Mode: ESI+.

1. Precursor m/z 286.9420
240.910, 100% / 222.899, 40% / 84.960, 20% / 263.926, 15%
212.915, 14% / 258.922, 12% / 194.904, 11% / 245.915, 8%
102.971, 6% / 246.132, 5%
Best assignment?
Likely inorganic or metal-containing ion. Estimated probability 0.80. Eluted at 270 s.

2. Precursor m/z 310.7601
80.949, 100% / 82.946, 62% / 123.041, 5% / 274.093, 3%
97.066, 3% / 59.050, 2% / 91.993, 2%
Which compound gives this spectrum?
Likely inorganic or metal-containing ion. Estimated probability 0.80. Eluted at 210 s.

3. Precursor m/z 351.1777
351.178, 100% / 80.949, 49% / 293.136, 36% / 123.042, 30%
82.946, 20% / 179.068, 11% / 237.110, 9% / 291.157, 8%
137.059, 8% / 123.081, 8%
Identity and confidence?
Ion formula probably C17H28NaO6+. Estimated probability 0.67. Eluted at 295 s.
Assigned peaks: m/z 123.042 C5H8NaO2+; m/z 123.081 C8H11O+; m/z 179.068 C8H12NaO3+; m/z 237.110 C11H18NaO4+; m/z 291.157 C15H24NaO4+ (C2H4O2 lost); m/z 293.136 C14H22NaO5+ (C3H6O lost); m/z 351.178 precursor

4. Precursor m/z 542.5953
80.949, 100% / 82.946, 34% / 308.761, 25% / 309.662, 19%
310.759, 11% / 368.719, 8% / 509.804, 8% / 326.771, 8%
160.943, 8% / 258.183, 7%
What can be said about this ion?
Likely inorganic or metal-containing ion. Estimated probability 0.80. Eluted at 173 s.

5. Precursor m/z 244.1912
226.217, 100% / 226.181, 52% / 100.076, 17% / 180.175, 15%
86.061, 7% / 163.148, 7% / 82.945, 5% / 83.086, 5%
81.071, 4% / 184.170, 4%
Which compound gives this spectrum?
Ion C13H26NO3+, likely [M+H]+ of C13H25NO3; structure open. Eluted at 220 s.

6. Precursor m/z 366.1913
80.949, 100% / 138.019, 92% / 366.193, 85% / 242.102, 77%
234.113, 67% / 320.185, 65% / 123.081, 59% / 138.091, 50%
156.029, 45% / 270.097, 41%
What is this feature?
Ion C19H28NO6+, likely [M+H]+ of C19H27NO6; structure open. Estimated probability 0.89. Eluted at 301 s.
Assigned peaks: m/z 123.081 C8H11O+; m/z 138.019 C6H4NO3+; m/z 138.091 C8H12NO+; m/z 156.029 C6H6NO4+; m/z 234.113 C13H16NO3+; m/z 242.102 C11H16NO5+; m/z 366.193 precursor
Ranked candidates for C19H27NO6 [M+H]+: Harzianic acid, CCCC=CC=CC(O)=C1C(=O)C(CC(O)(C(=O)O)C(C)C)N(C)C1=O 38%; CCCC=CC=CC(O)=C1C(=O)NC(CC(O)(C(=O)O)C(C)CC)C1=O (in silico) 5%; other 57%

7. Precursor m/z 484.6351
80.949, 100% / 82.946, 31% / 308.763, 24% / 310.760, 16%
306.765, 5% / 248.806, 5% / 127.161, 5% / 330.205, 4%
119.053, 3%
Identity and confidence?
Likely inorganic or metal-containing ion. Estimated probability 0.80. Eluted at 284 s.

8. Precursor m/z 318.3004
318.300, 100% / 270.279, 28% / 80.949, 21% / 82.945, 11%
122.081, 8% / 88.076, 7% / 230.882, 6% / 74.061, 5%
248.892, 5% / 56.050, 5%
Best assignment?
Ion formula probably C18H40NO3+. Estimated probability 0.84. Eluted at 289 s.
Assigned peaks: m/z 56.050 C3H6N+; m/z 74.061 C3H8NO+; m/z 88.076 C4H10NO+; m/z 122.081 C4H12NO3+; m/z 270.279 C17H36NO+ (CH4O2 lost); m/z 318.300 precursor

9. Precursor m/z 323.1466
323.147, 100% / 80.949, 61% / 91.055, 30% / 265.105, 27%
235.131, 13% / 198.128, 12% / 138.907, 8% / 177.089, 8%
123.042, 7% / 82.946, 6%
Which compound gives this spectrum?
Ion C15H24NaO6+, likely [M+Na]+ of C15H24O6; structure open. Estimated probability 0.75. Eluted at 309 s.
Assigned peaks: m/z 91.055 C7H7+; m/z 123.042 C5H8NaO2+; m/z 177.089 C9H14NaO2+; m/z 235.131 C12H20NaO3+ (C3H4O3 lost); m/z 265.105 C12H18NaO5+ (C3H6O lost); m/z 323.147 precursor

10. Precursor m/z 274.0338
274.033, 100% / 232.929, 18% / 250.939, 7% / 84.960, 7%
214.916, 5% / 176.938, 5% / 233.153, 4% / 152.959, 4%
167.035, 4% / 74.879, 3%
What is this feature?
Likely inorganic or metal-containing ion. Estimated probability 0.65. Eluted at 20 s.

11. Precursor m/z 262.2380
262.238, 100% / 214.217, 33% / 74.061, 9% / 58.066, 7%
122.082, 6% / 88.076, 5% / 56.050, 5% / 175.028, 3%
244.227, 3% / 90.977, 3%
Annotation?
[M+H]+ of C14H31NO3; a weak lead is N,N-bis(2-hydroxyethyl)decan-1-amine oxide, CCCCCCCCCC[N+]([O-])(CCO)CCO or something close to it. Estimated probability 0.64. Eluted at 221 s.
Assigned peaks: m/z 56.050 C3H6N+; m/z 58.066 C3H8N+; m/z 74.061 C3H8NO+; m/z 88.076 C4H10NO+; m/z 122.082 C4H12NO3+; m/z 214.217 C13H28NO+ (CH4O2 lost); m/z 244.227 C14H30NO2+ (H2O lost); m/z 262.238 precursor
Ranked candidates for C14H31NO3 [M+H]+: N,N-bis(2-hydroxyethyl)decan-1-amine oxide, CCCCCCCCCC[N+]([O-])(CCO)CCO 64%; other 36%

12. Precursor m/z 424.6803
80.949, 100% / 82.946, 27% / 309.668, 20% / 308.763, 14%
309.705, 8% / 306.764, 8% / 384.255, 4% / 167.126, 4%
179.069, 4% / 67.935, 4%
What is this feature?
Likely inorganic or metal-containing ion. Estimated probability 0.80. Eluted at 130 s.

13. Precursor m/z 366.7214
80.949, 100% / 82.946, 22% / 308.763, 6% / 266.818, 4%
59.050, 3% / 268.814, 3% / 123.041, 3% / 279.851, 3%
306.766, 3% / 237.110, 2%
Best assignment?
Likely inorganic or metal-containing ion. Estimated probability 0.80. Eluted at 225 s.

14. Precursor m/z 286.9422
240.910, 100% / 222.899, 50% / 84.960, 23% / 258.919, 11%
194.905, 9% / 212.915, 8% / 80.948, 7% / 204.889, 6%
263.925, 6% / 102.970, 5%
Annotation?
Likely inorganic or metal-containing ion. Estimated probability 0.80. Eluted at 39 s.

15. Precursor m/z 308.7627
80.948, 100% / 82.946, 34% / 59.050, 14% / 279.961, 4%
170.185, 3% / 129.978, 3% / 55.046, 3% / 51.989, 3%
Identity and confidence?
Likely inorganic or metal-containing ion. Estimated probability 0.80. Eluted at 93 s.

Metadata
Instrument: Q Exactive
Study design: Mouse fecal samples from ApoE knockout mice were analysed by LC-MS/MS to validate novel bile acid conjugates annotated by the COSMIC workflow. Runs include synthetic bile acid standards, fecal samples and samples spiked with standards.
Sample: run type: blank
Study: ApoE KO additional experiments with bile acids
